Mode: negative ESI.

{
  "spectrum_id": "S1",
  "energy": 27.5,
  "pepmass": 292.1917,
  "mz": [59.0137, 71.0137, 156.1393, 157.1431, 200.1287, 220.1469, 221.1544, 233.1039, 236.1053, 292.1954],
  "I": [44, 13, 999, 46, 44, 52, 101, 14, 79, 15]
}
Likely Nonivamide, CCCCCCCCC(=O)NCc1ccc(O)c(OC)c1 (C17H27NO3, [M-H]-). Likely class: Phenols. Confidence 0.74.
Peak formulas, by exact mass: 292.1954 = C17H26NO3- precursor; 221.1544 = C14H21O2- loss of C3H5NO; 200.1287 = C10H18NO3- loss of C7H8; 156.1393 = C9H18NO-; 59.0137 = C2H3O2-
Candidates for C17H27NO3 [M-H]-, with the chance of each: 0.74 Nonivamide, CCCCCCCCC(=O)NCc1ccc(O)c(OC)c1; 0.16 Nordihydrocapsaicin, COc1cc(CNC(=O)CCCCCC(C)C)ccc1O; 0.10 none of these

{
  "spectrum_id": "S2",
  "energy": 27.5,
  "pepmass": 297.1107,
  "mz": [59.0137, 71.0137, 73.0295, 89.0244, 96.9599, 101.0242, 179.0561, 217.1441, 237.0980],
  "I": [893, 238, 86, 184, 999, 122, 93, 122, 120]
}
Mass differences fit HPO3 to 217.1441. By mass alone: 101.0242 C4H5O3-, 89.0244 C3H5O3-, 73.0295 C3H5O2-, 71.0137 C3H3O2-, 59.0137 C2H3O2-. Commonly read as 89.0244 (lactate), though other structures fit. No formula scored well. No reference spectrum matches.

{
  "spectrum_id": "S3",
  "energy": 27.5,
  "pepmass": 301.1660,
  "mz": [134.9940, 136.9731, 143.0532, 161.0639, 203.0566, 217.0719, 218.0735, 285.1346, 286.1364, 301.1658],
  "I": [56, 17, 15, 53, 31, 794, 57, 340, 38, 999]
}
Tentative formulas, best first: C15H25O6- 0.85. If right, neutral C15H26O6, [M-H]-. If C15H25O6-: fragments: 285.1346 C14H21O6-, 217.0719 C9H13O6-, 134.9940 C3H3O6-. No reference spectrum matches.

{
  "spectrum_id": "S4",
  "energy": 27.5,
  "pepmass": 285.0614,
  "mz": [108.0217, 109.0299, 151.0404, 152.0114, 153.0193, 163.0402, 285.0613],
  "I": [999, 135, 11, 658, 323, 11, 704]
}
Tentatively O=C(O)c1cc(OC2OCC(O)C(O)C2O)ccc1O or a related isomer (C12H14O8, [M-H]-). Likely class: Organooxygen compounds. Confidence 0.53.
Peak formulas, by exact mass: 285.0613 = C12H13O8- precursor; 153.0193 = C7H5O4-; 152.0114 = C7H4O4-•; 109.0299 = C6H5O2-; 108.0217 = C6H4O2-•
Candidates for C12H14O8 [M-H]-, with the chance of each: 0.41 O=C(O)c1cc(OC2OCC(O)C(O)C2O)ccc1O; 0.04 2,3-dihydroxybenzoic acid, O=C(O)c1cccc(OC2OCC(O)C(O)C2O)c1O; 0.55 none of these

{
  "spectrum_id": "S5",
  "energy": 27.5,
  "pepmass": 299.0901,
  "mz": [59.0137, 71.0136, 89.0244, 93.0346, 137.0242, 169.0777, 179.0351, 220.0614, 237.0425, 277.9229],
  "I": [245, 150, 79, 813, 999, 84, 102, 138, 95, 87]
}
Tentative formulas, best first: C10H20O8P- 0.64. If C10H20O8P-: fragment formulas: 179.0351 C9H7O4-, 137.0242 C7H5O3-, 93.0346 C6H5O-, 89.0244 C3H5O3-, 71.0136 C3H3O2-, 59.0137 C2H3O2-. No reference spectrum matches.

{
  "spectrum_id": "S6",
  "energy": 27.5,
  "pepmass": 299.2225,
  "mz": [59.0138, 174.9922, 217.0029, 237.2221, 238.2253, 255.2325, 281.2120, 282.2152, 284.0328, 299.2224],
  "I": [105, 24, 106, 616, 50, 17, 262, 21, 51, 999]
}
Likely formula C17H32O4 ([M-H]-, ion C17H31O4-). Likely class: Fatty Acyls. Confidence 0.98.
Peak formulas, by exact mass: 299.2224 = C17H31O4- precursor; 281.2120 = C17H29O3- loss of H2O; 237.2221 = C16H29O- loss of CH2O3; 59.0138 = C2H3O2-
Candidates for C17H32O4 [M-H]-, with the chance of each: 0.15 Heptadecanedioic acid, O=C(O)CCCCCCCCCCCCCCCC(=O)O; 0.85 none of these

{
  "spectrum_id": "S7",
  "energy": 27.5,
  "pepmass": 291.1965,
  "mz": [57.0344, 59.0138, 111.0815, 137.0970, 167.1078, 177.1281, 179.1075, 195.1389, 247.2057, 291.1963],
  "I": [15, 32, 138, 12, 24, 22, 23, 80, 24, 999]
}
Likely formula C18H28O3 ([M-H]-, ion C18H27O3-). Likely class: Fatty Acyls. Confidence 0.98.
Peak formulas, by exact mass: 291.1963 = C18H27O3- precursor; 195.1389 = C12H19O2- loss of C6H8O; 179.1075 = C11H15O2-; 177.1281 = C12H17O-; 167.1078 = C10H15O2-; 137.0970 = C9H13O-; 111.0815 = C7H11O-; 59.0138 = C2H3O2-; 57.0344 = C3H5O-

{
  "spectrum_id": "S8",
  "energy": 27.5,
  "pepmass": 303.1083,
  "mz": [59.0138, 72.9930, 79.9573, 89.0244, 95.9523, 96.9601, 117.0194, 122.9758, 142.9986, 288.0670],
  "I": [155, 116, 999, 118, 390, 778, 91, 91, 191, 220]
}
By mass alone: 142.9986 C5H3O5-, 89.0244 C3H5O3-, 72.9930 C2HO3-, 59.0138 C2H3O2-. No formula scored well. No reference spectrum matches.

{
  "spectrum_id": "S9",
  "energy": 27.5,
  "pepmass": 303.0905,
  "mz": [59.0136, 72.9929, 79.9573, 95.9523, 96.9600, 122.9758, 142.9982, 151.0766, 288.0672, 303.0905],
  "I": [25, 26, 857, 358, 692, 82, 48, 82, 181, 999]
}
Likely formula C13H20O6S ([M-H]-, ion C13H19O6S-). Confidence 0.79.
Peak formulas, by exact mass: 303.0905 = C13H19O6S- precursor; 288.0672 = C12H16O6S-•; 151.0766 = C9H11O2-; 142.9982 = C5H3O5-; 122.9758 = C2H3O4S-; 96.9600 = HO4S-

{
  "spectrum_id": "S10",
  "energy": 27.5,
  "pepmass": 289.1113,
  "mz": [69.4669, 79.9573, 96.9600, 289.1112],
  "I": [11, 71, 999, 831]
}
Likely formula C13H22O5S ([M-H]-, ion C13H21O5S-). Confidence 0.99.
Peak formulas, by exact mass: 289.1112 = C13H21O5S- precursor; 96.9600 = HO4S-

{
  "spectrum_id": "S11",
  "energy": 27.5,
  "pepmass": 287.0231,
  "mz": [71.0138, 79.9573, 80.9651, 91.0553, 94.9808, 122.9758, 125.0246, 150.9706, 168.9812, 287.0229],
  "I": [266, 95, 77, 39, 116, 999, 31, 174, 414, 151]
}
Tentative formulas, best first: C11H11O7S- 0.88; C14H8ClN2O3- 0.11. If right, neutral C11H12O7S, [M-H]-. If C11H11O7S-: peaks explained: 168.9812 C3H5O6S-, 150.9706 C3H3O5S-, 122.9758 C2H3O4S-, 94.9808 CH3O3S-, 80.9651 HO3S-, 71.0138 C3H3O2-. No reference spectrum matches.

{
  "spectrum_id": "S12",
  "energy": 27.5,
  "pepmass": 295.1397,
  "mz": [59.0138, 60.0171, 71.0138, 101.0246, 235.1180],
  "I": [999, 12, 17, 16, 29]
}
Likely formula C10H20O6 ([M+CH3COO]-, ion C12H23O8-). Confidence 0.87.
Peak formulas, by exact mass: 59.0138 = C2H3O2-

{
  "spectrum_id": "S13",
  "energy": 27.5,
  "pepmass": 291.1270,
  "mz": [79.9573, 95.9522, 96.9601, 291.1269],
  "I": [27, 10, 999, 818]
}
Likely formula C13H24O5S ([M-H]-, ion C13H23O5S-). Confidence 0.90.
Peak formulas, by exact mass: 291.1269 = C13H23O5S- precursor; 96.9601 = HO4S-

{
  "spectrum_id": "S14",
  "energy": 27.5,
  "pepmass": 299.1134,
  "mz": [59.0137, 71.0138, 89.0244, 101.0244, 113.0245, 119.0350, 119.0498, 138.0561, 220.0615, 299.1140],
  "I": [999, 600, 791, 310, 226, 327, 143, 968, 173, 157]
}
[M-H]- of C14H20O7; probably Salidroside, OCC1OC(OCCc2ccc(O)cc2)C(O)C(O)C1O or a near isomer. Likely class: Organooxygen compounds. Confidence 0.71.
Peak formulas, by exact mass: 299.1140 = C14H19O7- precursor; 119.0498 = C8H7O-; 119.0350 = C4H7O4-; 113.0245 = C5H5O3-; 101.0244 = C4H5O3-; 89.0244 = C3H5O3-; 71.0138 = C3H3O2-; 59.0137 = C2H3O2-
Candidates for C14H20O7 [M-H]-, with the chance of each: 0.33 Salidroside, OCC1OC(OCCc2ccc(O)cc2)C(O)C(O)C1O; 0.09 OCC1OC(OCCc2ccccc2O)C(O)C(O)C1O; 0.05 OCC1OC(OCCc2cccc(O)c2)C(O)C(O)C1O; 0.05 CC(OC1OC(CO)C(O)C(O)C1O)c1ccccc1O; 0.48 none of these

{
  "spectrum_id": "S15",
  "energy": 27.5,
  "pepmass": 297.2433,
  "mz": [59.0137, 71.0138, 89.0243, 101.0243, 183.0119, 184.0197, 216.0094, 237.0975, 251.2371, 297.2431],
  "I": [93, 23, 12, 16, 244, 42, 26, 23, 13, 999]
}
Composition C18H33O3-; not identified further.

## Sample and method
Study organism: Camellia sinensis
Mass spectrometer: Q Exactive
Study: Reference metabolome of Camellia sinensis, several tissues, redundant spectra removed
